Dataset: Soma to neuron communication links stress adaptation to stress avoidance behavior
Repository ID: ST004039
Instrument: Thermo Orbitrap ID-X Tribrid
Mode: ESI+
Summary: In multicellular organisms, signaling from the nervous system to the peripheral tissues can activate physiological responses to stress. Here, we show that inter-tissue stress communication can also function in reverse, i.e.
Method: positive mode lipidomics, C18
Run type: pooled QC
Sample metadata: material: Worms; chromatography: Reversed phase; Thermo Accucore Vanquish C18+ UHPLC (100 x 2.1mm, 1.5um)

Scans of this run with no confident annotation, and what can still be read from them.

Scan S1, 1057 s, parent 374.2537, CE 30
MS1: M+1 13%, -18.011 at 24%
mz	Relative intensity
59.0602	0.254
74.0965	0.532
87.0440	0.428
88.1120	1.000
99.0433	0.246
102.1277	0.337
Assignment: Ion formula probably C19H36NO6+. This scan alone may not settle the call. Confidence 0.88.
Annotated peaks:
- 74.0965 C4H12N+
- 87.0440 C4H7O2+
- 88.1120 C5H14N+
- 99.0433 C5H7O2+
- 102.1277 C6H16N+

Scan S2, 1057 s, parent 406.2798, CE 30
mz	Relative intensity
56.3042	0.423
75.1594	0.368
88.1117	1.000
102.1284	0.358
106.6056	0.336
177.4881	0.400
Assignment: Ion formula probably C20H40NO7+. This scan alone may not settle the call. Much of the strong signal is not assigned to this ion. The spectrum may be mixed.

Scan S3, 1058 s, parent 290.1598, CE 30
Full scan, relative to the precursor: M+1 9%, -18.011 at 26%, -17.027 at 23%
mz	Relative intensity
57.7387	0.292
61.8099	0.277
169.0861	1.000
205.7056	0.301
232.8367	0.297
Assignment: Composition C13H24NO6+; not identified further. This scan alone may not settle the call. Much of the strong signal is not assigned to this ion.

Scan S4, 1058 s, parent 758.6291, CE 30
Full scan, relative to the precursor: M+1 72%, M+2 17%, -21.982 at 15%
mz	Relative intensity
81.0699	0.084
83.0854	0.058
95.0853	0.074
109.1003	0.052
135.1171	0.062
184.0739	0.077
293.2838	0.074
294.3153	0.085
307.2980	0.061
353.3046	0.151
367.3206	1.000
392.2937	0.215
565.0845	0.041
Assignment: Fragments with one fitting formula: 95.0853 C7H11+, 83.0854 C6H11+, 81.0699 C6H9+. No formula scored well. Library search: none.

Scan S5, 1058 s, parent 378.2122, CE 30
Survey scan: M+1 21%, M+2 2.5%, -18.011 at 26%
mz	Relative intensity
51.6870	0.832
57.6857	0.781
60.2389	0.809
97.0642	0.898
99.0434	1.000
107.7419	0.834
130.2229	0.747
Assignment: Ion formula probably C17H32NO8+. This scan alone may not settle the call. Much of the strong signal is not assigned to this ion.

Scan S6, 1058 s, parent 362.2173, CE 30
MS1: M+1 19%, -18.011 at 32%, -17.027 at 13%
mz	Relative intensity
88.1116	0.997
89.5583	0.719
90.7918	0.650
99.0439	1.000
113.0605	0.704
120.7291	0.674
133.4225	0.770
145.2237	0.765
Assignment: Ion formula probably C17H32NO7+. This scan alone may not settle the call. Much of the strong signal is not assigned to this ion.

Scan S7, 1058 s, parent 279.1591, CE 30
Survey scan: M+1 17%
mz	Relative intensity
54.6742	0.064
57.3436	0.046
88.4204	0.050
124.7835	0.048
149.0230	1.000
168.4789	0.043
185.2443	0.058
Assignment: Likely formula C16H22O4 ([M+H]+, ion C16H23O4+). Class: Benzene and substituted derivatives. This scan alone may not settle the call. Confidence 0.74.
Annotated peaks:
- 149.0230 C8H5O3+ loss of C8H18O
Candidates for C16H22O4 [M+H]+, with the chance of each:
- Dibutyl phthalate, CCCCOC(=O)c1ccccc1C(=O)OCCCC: 0.23
- Diisobutyl phthalate, CC(C)COC(=O)c1ccccc1C(=O)OCC(C)C: 0.07
- Octyl hydrogen phthalate, CCCCCCCCOC(=O)c1ccccc1C(=O)O: 0.06
- Butyl isobutyl phthalate, CCCCOC(=O)c1ccccc1C(=O)OCC(C)C: 0.03
- something else: 0.61

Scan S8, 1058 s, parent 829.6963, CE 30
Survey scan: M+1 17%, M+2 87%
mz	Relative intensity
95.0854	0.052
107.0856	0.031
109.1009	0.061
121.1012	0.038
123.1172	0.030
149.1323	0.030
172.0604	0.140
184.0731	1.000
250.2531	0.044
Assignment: Fragments with one fitting formula: 172.0604 C7H10NO4+, 109.1009 C8H13+, 95.0854 C7H11+. No formula scored well. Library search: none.

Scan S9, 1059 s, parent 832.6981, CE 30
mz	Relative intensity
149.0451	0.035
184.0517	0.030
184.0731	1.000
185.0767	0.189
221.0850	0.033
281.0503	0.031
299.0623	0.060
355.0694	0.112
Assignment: Likely siloxane background ion. This scan alone may not settle the call. Confidence 0.93. The spectrum may be mixed.

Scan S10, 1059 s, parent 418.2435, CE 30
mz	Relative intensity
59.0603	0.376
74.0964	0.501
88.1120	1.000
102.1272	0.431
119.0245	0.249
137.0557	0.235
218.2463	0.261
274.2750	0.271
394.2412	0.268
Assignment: Fragments with one fitting formula: 102.1272 C6H16N+, 88.1120 C5H14N+, 74.0964 C4H12N+, 59.0603 C2H7N2+. No formula scored well. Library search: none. The spectrum may be mixed.

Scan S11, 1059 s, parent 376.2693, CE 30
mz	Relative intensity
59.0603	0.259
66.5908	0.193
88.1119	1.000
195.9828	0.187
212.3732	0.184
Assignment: Ion formula probably C19H38NO6+. This scan alone may not settle the call. Confidence 0.89. The spectrum may be mixed.
Annotated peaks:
- 88.1119 C5H14N+

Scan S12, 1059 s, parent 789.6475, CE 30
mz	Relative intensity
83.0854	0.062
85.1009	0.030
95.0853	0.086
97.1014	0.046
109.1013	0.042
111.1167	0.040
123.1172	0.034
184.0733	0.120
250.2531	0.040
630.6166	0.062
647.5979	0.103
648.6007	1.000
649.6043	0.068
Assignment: Ion formula probably C44H90N2O7P+. The spectrum may be mixed.

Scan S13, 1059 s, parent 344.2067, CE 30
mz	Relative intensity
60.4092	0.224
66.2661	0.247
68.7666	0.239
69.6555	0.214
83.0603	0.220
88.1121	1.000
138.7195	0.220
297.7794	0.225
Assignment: Ion formula probably C17H30NO6+. This ion alone may not settle the call. Much of the strong signal is not assigned to this ion. The spectrum may be mixed.

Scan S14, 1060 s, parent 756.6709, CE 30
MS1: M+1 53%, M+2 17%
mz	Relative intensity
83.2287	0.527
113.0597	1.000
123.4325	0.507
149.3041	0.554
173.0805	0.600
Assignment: Ion formula probably C45H90NO7+. This scan alone may not settle the call. Confidence 0.69.
Annotated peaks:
- 113.0597 C6H9O2+
- 173.0805 C8H13O4+

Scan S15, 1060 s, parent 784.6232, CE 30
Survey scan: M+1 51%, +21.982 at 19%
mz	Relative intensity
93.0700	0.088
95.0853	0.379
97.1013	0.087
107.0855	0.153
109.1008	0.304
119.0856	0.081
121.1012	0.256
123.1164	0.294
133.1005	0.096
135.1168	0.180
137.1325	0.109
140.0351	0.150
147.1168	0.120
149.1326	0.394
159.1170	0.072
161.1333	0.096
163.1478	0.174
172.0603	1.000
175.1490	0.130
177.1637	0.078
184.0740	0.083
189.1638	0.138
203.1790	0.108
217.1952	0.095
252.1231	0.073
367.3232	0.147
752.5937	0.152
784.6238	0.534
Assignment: Fragments with one fitting formula: 172.0603 C7H10NO4+, 163.1478 C12H19+, 159.1170 C12H15+, 149.1326 C11H17+, 147.1168 C11H15+, 137.1325 C10H17+, 135.1168 C10H15+, 133.1005 C10H13+, 123.1164 C9H15+, 121.1012 C9H13+, 119.0856 C9H11+, 109.1008 C8H13+, 107.0855 C8H11+, 97.1013 C7H13+, 95.0853 C7H11+, 93.0700 C7H9+. No formula scored well. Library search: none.

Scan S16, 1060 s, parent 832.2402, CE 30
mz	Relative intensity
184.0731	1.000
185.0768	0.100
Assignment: Likely siloxane background ion. This scan alone may not settle the call. Confidence 0.93. The spectrum may be mixed.

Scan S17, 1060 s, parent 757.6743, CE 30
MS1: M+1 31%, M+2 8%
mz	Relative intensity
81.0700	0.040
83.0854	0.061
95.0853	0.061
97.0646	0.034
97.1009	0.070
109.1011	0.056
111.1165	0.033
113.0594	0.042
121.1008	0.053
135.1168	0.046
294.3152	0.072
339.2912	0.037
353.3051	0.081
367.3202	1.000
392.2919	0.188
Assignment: Ion formula probably C45H90NO7+. The selected precursor is its M+1 isotope peak. Confidence 0.69.

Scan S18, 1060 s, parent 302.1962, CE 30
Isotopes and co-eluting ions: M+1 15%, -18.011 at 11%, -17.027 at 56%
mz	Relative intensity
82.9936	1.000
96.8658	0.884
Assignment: Ion formula probably C15H28NO5+. This scan alone may not settle the call. Much of the strong signal is not assigned to this ion.

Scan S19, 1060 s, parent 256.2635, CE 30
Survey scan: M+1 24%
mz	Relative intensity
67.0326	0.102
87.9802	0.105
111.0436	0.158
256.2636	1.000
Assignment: Ion formula probably C16H34NO+. May be an in-source fragment.
